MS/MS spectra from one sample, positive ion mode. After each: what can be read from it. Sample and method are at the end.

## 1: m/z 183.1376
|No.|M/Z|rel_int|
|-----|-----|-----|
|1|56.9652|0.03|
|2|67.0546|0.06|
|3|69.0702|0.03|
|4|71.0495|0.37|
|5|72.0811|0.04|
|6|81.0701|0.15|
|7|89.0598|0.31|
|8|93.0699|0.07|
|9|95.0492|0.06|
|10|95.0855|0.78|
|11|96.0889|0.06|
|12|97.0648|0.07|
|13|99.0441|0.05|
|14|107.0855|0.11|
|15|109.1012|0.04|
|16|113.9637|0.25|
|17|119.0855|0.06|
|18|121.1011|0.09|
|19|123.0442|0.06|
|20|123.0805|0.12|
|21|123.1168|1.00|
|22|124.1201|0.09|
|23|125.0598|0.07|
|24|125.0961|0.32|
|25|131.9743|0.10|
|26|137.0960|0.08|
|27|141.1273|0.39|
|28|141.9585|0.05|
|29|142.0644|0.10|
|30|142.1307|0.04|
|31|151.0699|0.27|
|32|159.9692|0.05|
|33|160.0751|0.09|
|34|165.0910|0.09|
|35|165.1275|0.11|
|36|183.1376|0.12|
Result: Likely formula C11H18O2 ([M+H]+, ion C11H19O2+). Estimated probability 0.86. RT = 2.2 min.
Assigned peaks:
  67.0546: C5H7+
  71.0495: C4H7O+
  81.0701: C6H9+
  93.0699: C7H9+
  95.0492: C6H7O+
  95.0855: C7H11+
  97.0648: C6H9O+
  99.0441: C5H7O2+
  107.0855: C8H11+
  109.1012: C8H13+
  119.0855: C9H11+
  121.1011: C9H13+
  123.0805: C8H11O+
  123.1168: C9H15+
  125.0598: C7H9O2+
  125.0961: C8H13O+
  137.0960: C9H13O+
  141.1273: C9H17O+
  165.1275: C11H17O+
  183.1376: precursor

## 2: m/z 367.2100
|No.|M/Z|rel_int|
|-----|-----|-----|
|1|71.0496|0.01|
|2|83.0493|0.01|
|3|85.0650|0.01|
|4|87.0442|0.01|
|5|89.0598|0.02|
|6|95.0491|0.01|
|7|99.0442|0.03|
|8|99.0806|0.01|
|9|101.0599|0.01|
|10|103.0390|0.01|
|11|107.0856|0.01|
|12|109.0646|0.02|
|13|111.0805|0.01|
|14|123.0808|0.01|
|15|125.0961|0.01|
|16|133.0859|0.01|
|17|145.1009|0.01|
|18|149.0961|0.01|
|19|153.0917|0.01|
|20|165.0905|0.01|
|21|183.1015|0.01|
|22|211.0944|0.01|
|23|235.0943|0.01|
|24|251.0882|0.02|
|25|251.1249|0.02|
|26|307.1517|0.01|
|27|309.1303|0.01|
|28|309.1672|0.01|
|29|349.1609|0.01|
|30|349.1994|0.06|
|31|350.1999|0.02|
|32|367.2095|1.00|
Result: Likely formula C18H32O6 ([M+Na]+, ion C18H32NaO6+). This scan alone may not settle the call. Estimated probability 0.86. RT = 2.2 min.
Assigned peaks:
  71.0496: C4H7O+
  83.0493: C5H7O+
  85.0650: C5H9O+
  87.0442: C4H7O2+
  89.0598: C4H9O2+
  95.0491: C6H7O+
  99.0442: C5H7O2+
  99.0806: C6H11O+
  101.0599: C5H9O2+
  103.0390: C4H7O3+
  107.0856: C8H11+
  109.0646: C7H9O+
  111.0805: C7H11O+
  123.0808: C8H11O+
  125.0961: C8H13O+
  133.0859: C6H13O3+
  145.1009: C11H13+
  149.0961: C10H13O+
  153.0917: C9H13O2+
  165.0905: C10H13O2+
  183.1015: C10H15O3+
  211.0944: C9H16NaO4+
  235.0943: C11H16NaO4+
  251.0882: C11H16NaO5+
  251.1249: C12H20NaO4+
  307.1517: C15H24NaO5+
  309.1303: C14H22NaO6+
  309.1672: C15H26NaO5+
  349.1994: C18H30NaO5+
  367.2095: precursor

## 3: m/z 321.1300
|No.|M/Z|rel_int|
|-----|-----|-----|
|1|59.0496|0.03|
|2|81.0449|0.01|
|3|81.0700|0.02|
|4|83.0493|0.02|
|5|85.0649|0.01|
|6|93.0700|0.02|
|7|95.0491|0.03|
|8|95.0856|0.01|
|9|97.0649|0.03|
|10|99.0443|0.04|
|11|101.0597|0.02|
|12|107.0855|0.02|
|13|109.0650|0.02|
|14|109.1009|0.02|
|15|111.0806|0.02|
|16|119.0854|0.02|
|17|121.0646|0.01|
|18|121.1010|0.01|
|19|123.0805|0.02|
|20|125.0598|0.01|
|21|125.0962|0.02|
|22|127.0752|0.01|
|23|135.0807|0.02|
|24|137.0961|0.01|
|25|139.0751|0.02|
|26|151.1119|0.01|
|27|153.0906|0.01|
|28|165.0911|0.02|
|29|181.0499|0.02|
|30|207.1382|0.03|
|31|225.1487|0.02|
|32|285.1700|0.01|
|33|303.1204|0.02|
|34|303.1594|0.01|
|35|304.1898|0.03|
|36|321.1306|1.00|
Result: Likely formula C15H22O6 ([M+Na]+, ion C15H22NaO6+). Estimated probability 0.82. RT = 2.2 min.
Assigned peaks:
  59.0496: C3H7O+
  81.0700: C6H9+
  83.0493: C5H7O+
  85.0649: C5H9O+
  93.0700: C7H9+
  95.0491: C6H7O+
  95.0856: C7H11+
  97.0649: C6H9O+
  99.0443: C5H7O2+
  101.0597: C5H9O2+
  107.0855: C8H11+
  109.0650: C7H9O+
  109.1009: C8H13+
  111.0806: C7H11O+
  119.0854: C9H11+
  121.0646: C8H9O+
  121.1010: C9H13+
  123.0805: C8H11O+
  125.0598: C7H9O2+
  125.0962: C8H13O+
  127.0752: C7H11O2+
  135.0807: C9H11O+
  137.0961: C9H13O+
  139.0751: C8H11O2+
  151.1119: C10H15O+
  153.0906: C9H13O2+
  165.0911: C10H13O2+
  181.0499: C9H9O4+
  207.1382: C13H19O2+
  225.1487: C13H21O3+
  303.1204: C15H20NaO5+
  321.1306: precursor

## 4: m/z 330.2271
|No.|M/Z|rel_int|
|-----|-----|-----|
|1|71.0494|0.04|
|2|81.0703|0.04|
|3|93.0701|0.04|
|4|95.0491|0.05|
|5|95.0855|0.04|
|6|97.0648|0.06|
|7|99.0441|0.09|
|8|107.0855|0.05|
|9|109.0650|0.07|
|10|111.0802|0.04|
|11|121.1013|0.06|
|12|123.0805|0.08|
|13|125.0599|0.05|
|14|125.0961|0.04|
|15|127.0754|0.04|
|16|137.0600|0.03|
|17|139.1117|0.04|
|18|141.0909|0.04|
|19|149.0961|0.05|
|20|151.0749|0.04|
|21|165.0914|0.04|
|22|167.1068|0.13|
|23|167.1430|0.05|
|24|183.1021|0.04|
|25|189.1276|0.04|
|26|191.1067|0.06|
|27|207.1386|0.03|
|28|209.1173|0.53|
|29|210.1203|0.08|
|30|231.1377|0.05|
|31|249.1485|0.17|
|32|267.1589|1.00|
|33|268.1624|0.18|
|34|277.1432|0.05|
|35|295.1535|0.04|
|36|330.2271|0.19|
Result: Likely formula C17H28O5 ([M+NH4]+, ion C17H32NO5+). Estimated probability 0.85. RT = 2.3 min.
Assigned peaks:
  71.0494: C4H7O+
  81.0703: C6H9+
  93.0701: C7H9+
  95.0491: C6H7O+
  95.0855: C7H11+
  97.0648: C6H9O+
  99.0441: C5H7O2+
  107.0855: C8H11+
  109.0650: C7H9O+
  121.1013: C9H13+
  123.0805: C8H11O+
  125.0599: C7H9O2+
  141.0909: C8H13O2+
  149.0961: C10H13O+
  167.1068: C10H15O2+
  167.1430: C11H19O+
  183.1021: C10H15O3+
  231.1377: C15H19O2+
  249.1485: C15H21O3+
  267.1589: C15H23O4+
  330.2271: precursor
Candidates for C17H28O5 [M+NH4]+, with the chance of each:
  Arteether, CCOC1OC2OC3(C)CCC4C(C)CCC(C1C)C24OO3, p=23%
  not listed, p=77%

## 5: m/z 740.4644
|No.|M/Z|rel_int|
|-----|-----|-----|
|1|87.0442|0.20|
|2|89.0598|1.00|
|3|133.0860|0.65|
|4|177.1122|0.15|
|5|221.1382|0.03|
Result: Likely HO-PEG16-OH, OCCOCCOCCOCCOCCOCCOCCOCCOCCOCCOCCOCCOCCOCCOCCOCCO (C32H66O17, [M+NH4]+). Estimated probability 0.83. RT = 2.3 min.
Assigned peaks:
  87.0442: C4H7O2+
  89.0598: C4H9O2+
  133.0860: C6H13O3+
  177.1122: C8H17O4+
Candidates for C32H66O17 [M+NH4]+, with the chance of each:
  HO-PEG16-OH, OCCOCCOCCOCCOCCOCCOCCOCCOCCOCCOCCOCCOCCOCCOCCOCCO, p=83%
  not listed, p=17%

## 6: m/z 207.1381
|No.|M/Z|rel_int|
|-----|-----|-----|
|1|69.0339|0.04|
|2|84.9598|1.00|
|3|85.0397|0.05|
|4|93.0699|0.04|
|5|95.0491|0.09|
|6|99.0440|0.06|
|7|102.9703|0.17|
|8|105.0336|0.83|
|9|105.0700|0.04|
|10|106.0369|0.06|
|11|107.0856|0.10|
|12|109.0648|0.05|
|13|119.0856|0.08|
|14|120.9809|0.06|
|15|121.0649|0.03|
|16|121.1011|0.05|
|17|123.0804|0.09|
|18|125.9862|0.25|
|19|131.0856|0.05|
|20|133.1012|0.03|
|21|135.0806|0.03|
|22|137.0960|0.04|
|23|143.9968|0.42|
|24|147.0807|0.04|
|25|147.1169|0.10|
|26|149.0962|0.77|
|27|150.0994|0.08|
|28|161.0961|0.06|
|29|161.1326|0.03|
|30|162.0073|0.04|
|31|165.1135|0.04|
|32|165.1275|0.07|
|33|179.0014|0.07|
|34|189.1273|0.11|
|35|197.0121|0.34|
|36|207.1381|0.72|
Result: Composition C13H19O2+; not identified further. RT = 2.3 min

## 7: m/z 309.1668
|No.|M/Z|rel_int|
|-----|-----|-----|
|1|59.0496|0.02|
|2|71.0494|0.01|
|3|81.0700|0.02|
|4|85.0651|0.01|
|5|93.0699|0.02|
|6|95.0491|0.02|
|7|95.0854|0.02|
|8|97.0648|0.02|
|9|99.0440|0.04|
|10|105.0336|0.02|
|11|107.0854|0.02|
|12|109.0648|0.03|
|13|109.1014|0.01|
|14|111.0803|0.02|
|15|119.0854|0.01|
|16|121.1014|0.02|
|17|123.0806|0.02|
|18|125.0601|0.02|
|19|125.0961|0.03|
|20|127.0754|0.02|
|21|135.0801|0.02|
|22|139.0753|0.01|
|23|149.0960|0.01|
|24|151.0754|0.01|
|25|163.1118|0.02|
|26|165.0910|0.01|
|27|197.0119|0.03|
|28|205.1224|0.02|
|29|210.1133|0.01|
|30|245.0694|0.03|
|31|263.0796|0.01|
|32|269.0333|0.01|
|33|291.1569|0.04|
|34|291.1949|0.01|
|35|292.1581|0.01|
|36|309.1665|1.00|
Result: Best ion formula, uncertain: C15H26NaO5+. The call may need more than this one scan. Estimated probability 0.52. RT = 2.3 min.
Assigned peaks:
  59.0496: C3H7O+
  71.0494: C4H7O+
  81.0700: C6H9+
  85.0651: C5H9O+
  93.0699: C7H9+
  95.0491: C6H7O+
  95.0854: C7H11+
  97.0648: C6H9O+
  99.0440: C5H7O2+
  105.0336: C7H5O+
  107.0854: C8H11+
  109.0648: C7H9O+
  109.1014: C8H13+
  111.0803: C7H11O+
  119.0854: C9H11+
  121.1014: C9H13+
  123.0806: C8H11O+
  125.0601: C7H9O2+
  125.0961: C8H13O+
  127.0754: C7H11O2+
  135.0801: C9H11O+
  139.0753: C8H11O2+
  149.0960: C10H13O+
  151.0754: C9H11O2+
  163.1118: C11H15O+
  165.0910: C10H13O2+
  205.1224: C13H17O2+
  291.1569: C15H24NaO4+
  309.1665: precursor

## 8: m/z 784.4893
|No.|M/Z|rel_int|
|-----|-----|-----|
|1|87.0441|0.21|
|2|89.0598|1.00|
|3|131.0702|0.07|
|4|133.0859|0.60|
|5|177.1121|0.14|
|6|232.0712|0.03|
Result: Likely HO-PEG17-OH, OCCOCCOCCOCCOCCOCCOCCOCCOCCOCCOCCOCCOCCOCCOCCOCCOCCO (C34H70O18, [M+NH4]+). Estimated probability 0.87. RT = 2.3 min.
Assigned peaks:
  87.0441: C4H7O2+
  89.0598: C4H9O2+
  131.0702: C6H11O3+
  133.0859: C6H13O3+
  177.1121: C8H17O4+
Candidates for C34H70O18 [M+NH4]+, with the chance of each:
  HO-PEG17-OH, OCCOCCOCCOCCOCCOCCOCCOCCOCCOCCOCCOCCOCCOCCOCCOCCOCCO, p=87%
  not listed, p=13%

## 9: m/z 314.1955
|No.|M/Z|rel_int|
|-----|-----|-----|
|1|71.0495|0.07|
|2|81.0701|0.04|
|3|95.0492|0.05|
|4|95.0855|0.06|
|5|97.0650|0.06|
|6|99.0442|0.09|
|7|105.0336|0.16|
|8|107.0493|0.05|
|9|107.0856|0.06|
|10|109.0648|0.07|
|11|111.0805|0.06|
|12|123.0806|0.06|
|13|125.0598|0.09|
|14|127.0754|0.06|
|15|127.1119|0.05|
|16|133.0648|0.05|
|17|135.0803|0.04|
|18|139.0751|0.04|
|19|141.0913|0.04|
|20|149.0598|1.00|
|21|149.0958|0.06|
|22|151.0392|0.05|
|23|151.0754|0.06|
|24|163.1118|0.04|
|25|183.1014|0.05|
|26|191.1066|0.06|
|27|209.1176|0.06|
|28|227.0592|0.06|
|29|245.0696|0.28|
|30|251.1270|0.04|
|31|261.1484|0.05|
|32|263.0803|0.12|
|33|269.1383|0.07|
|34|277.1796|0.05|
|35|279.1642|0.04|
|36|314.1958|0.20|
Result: Best ion formula, uncertain: C16H28NO5+. Estimated probability 0.69. RT = 2.3 min.
Assigned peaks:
  71.0495: C4H7O+
  81.0701: C6H9+
  95.0492: C6H7O+
  95.0855: C7H11+
  97.0650: C6H9O+
  99.0442: C5H7O2+
  105.0336: C7H5O+
  107.0493: C7H7O+
  107.0856: C8H11+
  109.0648: C7H9O+
  111.0805: C7H11O+
  123.0806: C8H11O+
  125.0598: C7H9O2+
  127.0754: C7H11O2+
  127.1119: C8H15O+
  133.0648: C9H9O+
  141.0913: C8H13O2+
  149.0598: C9H9O2+
  149.0958: C10H13O+
  151.0392: C8H7O3+
  151.0754: C9H11O2+
  163.1118: C11H15O+
  183.1014: C10H15O3+
  209.1176: C12H17O3+
  251.1270: C14H19O4+
  261.1484: C16H21O3+
  269.1383: C14H21O5+
  314.1958: precursor

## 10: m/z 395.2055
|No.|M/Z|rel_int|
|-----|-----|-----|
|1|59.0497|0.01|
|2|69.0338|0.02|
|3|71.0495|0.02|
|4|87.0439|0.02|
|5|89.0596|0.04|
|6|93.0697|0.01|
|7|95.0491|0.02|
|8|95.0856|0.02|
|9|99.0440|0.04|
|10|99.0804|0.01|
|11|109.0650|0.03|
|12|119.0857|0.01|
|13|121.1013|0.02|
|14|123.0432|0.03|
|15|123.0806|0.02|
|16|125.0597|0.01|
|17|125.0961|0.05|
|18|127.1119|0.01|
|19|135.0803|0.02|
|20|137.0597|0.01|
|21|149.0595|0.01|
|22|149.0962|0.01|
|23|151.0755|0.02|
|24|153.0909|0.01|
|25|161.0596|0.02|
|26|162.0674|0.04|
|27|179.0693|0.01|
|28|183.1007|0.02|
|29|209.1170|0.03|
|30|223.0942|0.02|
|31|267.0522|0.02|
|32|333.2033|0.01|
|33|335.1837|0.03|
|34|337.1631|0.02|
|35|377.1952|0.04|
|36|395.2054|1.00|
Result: Best ion formula, uncertain: C19H32NaO7+. Another ion of the same compound would help confirm this. Estimated probability 0.58. RT = 2.3 min.
Assigned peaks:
  59.0497: C3H7O+
  69.0338: C4H5O+
  71.0495: C4H7O+
  87.0439: C4H7O2+
  89.0596: C4H9O2+
  93.0697: C7H9+
  95.0491: C6H7O+
  95.0856: C7H11+
  99.0440: C5H7O2+
  99.0804: C6H11O+
  109.0650: C7H9O+
  119.0857: C9H11+
  121.1013: C9H13+
  123.0432: C7H7O2+
  123.0806: C8H11O+
  125.0597: C7H9O2+
  125.0961: C8H13O+
  127.1119: C8H15O+
  135.0803: C9H11O+
  137.0597: C8H9O2+
  149.0595: C9H9O2+
  149.0962: C10H13O+
  151.0755: C9H11O2+
  153.0909: C9H13O2+
  161.0596: C10H9O2+
  162.0674: C10H10O2+•
  179.0693: C10H11O3+
  183.1007: C10H15O3+
  209.1170: C12H17O3+
  223.0942: C10H16NaO4+
  333.2033: C18H30NaO4+
  335.1837: C17H28NaO5+
  377.1952: C19H30NaO6+
  395.2054: precursor

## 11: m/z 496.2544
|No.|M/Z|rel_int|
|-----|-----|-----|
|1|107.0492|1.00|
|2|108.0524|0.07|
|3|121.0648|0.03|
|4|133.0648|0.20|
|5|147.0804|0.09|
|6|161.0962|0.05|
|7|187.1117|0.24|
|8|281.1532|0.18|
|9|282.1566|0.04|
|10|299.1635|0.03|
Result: Tentatively OCC1OC(OC(CCc2ccc(O)cc2)CC(O)CCc2ccc(O)cc2)C(O)C(O)C1O or a related isomer (C25H34O9, [M+NH4]+). Estimated probability 0.52. RT = 2.3 min.
Assigned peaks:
  107.0492: C7H7O+
  133.0648: C9H9O+
  147.0804: C10H11O+
  161.0962: C11H13O+
  187.1117: C13H15O+
Candidates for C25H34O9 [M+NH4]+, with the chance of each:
  OCC1OC(OC(CCc2ccc(O)cc2)CC(O)CCc2ccc(O)cc2)C(O)C(O)C1O, p=52%
  OCC1OC(OC(CCc2ccc(O)cc2)C(O)CCCc2ccc(O)cc2)C(O)C(O)C1O, p=6%
  not listed, p=42%

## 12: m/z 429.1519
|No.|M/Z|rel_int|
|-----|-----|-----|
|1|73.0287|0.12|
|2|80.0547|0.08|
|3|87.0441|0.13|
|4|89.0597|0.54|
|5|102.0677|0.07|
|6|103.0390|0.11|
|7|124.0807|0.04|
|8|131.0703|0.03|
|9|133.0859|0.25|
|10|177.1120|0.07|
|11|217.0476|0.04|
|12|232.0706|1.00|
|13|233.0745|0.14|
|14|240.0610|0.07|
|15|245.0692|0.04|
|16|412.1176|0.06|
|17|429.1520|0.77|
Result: Likely formula C21H26O8 ([M+Na]+, ion C21H26NaO8+). Estimated probability 0.85. RT = 2.3 min.
Assigned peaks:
  73.0287: C3H5O2+
  87.0441: C4H7O2+
  89.0597: C4H9O2+
  103.0390: C4H7O3+
  133.0859: C6H13O3+
  177.1120: C8H17O4+
  217.0476: C10H10NaO4+
  232.0706: C11H13NaO4+•
  429.1520: precursor
Candidates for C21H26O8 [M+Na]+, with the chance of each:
  COc1cc(C(O)C(CO)Oc2c(OC)cc(C=CCO)cc2OC)ccc1O, p=47%
  not listed, p=53%

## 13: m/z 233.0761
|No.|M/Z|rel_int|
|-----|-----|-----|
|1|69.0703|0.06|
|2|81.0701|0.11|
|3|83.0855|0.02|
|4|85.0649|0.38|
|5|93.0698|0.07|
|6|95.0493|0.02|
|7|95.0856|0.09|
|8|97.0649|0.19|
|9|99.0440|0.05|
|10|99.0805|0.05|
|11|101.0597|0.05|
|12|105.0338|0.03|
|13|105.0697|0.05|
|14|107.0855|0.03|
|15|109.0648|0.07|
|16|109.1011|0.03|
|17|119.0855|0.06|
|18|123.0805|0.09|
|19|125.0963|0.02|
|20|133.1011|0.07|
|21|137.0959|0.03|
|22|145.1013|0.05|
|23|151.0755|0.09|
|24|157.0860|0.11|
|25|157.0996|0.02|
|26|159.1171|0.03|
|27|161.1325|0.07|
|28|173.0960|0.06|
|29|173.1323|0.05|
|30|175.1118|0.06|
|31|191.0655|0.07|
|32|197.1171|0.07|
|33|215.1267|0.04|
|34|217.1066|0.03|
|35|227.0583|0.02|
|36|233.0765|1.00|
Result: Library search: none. No confident formula. Losses from the precursor: C2H2O to 191.0655. Low-mass fragments fit 145.1013 C11H13+, 133.1011 C10H13+, 119.0855 C9H11+, 107.0855 C8H11+, 105.0697 C8H9+, 93.0698 C7H9+, 81.0701 C6H9+. RT = 2.3 min

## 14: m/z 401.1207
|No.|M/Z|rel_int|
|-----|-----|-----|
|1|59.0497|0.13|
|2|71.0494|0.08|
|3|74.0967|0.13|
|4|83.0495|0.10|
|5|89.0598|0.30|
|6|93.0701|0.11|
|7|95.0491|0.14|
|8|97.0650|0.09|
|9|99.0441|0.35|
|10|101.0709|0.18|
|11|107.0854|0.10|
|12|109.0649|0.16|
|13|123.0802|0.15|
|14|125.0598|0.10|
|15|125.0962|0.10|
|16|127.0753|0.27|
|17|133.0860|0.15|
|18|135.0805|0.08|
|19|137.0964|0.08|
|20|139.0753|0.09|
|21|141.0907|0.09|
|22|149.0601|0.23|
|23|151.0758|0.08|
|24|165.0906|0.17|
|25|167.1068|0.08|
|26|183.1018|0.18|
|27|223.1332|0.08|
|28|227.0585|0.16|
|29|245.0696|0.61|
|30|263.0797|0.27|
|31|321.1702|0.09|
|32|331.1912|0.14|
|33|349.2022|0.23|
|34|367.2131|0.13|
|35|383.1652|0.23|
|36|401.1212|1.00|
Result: Likely formula C19H22O8 ([M+Na]+, ion C19H22NaO8+). This scan alone may not settle the call. Estimated probability 0.85. RT = 2.3 min.
Assigned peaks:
  59.0497: C3H7O+
  71.0494: C4H7O+
  83.0495: C5H7O+
  89.0598: C4H9O2+
  93.0701: C7H9+
  95.0491: C6H7O+
  97.0650: C6H9O+
  99.0441: C5H7O2+
  107.0854: C8H11+
  109.0649: C7H9O+
  123.0802: C8H11O+
  125.0598: C7H9O2+
  125.0962: C8H13O+
  127.0753: C7H11O2+
  133.0860: C6H13O3+
  135.0805: C9H11O+
  137.0964: C9H13O+
  139.0753: C8H11O2+
  141.0907: C8H13O2+
  149.0601: C9H9O2+
  151.0758: C9H11O2+
  165.0906: C10H13O2+
  167.1068: C10H15O2+
  183.1018: C10H15O3+
  223.1332: C13H19O3+
  401.1212: precursor

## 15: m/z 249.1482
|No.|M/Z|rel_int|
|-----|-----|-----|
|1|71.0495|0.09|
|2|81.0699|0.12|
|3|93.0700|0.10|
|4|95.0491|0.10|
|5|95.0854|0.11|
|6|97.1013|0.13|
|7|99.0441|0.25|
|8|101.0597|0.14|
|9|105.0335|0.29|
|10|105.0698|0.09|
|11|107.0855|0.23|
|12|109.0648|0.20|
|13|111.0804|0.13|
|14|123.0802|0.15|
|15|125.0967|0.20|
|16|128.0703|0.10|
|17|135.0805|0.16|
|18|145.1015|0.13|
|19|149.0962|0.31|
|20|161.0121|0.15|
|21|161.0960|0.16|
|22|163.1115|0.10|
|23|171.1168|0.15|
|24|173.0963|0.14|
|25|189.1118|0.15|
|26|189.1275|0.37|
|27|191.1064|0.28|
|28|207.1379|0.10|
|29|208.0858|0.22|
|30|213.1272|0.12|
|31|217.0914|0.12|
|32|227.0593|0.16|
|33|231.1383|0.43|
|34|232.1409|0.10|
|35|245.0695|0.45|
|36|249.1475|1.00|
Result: Composition C15H21O3+; not identified further. Estimated probability 0.95. RT = 2.3 min.
Assigned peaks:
  71.0495: C4H7O+
  81.0699: C6H9+
  93.0700: C7H9+
  95.0491: C6H7O+
  95.0854: C7H11+
  97.1013: C7H13+
  99.0441: C5H7O2+
  101.0597: C5H9O2+
  105.0335: C7H5O+
  105.0698: C8H9+
  107.0855: C8H11+
  109.0648: C7H9O+
  111.0804: C7H11O+
  123.0802: C8H11O+
  125.0967: C8H13O+
  135.0805: C9H11O+
  145.1015: C11H13+
  149.0962: C10H13O+
  161.0960: C11H13O+
  163.1115: C11H15O+
  171.1168: C13H15+
  173.0963: C12H13O+
  189.1275: C13H17O+
  191.1064: C12H15O2+
  207.1379: C13H19O2+
  213.1272: C15H17O+
  231.1383: C15H19O2+
  249.1475: precursor

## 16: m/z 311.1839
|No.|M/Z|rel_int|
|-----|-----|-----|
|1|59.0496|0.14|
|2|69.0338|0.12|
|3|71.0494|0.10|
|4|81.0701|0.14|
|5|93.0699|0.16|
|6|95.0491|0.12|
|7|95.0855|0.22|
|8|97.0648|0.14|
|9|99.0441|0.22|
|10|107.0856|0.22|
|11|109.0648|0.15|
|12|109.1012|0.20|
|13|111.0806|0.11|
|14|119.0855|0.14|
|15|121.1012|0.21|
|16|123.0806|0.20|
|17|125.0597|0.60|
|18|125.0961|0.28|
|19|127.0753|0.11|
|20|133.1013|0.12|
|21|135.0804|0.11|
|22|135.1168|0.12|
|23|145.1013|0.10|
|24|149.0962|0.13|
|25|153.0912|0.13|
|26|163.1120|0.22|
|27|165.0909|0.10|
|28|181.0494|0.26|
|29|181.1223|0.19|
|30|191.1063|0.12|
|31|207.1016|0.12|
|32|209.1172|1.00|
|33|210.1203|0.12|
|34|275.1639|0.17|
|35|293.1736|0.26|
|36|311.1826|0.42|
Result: Best ion formula, uncertain: C17H27O5+. This scan alone may not settle the call. Estimated probability 0.63. RT = 2.4 min.
Assigned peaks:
  59.0496: C3H7O+
  69.0338: C4H5O+
  71.0494: C4H7O+
  81.0701: C6H9+
  93.0699: C7H9+
  95.0491: C6H7O+
  95.0855: C7H11+
  97.0648: C6H9O+
  99.0441: C5H7O2+
  107.0856: C8H11+
  109.0648: C7H9O+
  109.1012: C8H13+
  111.0806: C7H11O+
  119.0855: C9H11+
  121.1012: C9H13+
  123.0806: C8H11O+
  125.0597: C7H9O2+
  125.0961: C8H13O+
  127.0753: C7H11O2+
  133.1013: C10H13+
  135.0804: C9H11O+
  135.1168: C10H15+
  145.1013: C11H13+
  149.0962: C10H13O+
  153.0912: C9H13O2+
  163.1120: C11H15O+
  165.0909: C10H13O2+
  181.0494: C9H9O4+
  181.1223: C11H17O2+
  191.1063: C12H15O2+
  207.1016: C12H15O3+
  209.1172: C12H17O3+
  275.1639: C17H23O3+
  293.1736: C17H25O4+
  311.1826: precursor

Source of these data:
Species: Homo sapiens
Mass spectrometer: Q Exactive
Study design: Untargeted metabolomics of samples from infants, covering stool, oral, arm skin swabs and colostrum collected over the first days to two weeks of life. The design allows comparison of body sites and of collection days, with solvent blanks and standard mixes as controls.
Extract: ethanol-water (9:1)
Method: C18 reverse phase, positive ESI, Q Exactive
Material: oral cavity swab
Time: day 5
Keywords: SEED, untargeted metabolomics, fecal
